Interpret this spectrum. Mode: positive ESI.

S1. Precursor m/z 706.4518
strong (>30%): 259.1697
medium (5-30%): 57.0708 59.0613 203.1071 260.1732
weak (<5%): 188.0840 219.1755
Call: By mass alone: 59.0613 C2H7N2+, 57.0708 C4H9+. tR 3.5 min.

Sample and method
Organism or sample type: Homo sapiens
Mass spectrometer: Q-Exactive
Preparation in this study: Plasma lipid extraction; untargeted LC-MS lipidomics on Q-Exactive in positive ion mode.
Clinical group: early-stage lung cancer
Material: plasma
Method: positive mode LC-MS, Q-Exactive
Study: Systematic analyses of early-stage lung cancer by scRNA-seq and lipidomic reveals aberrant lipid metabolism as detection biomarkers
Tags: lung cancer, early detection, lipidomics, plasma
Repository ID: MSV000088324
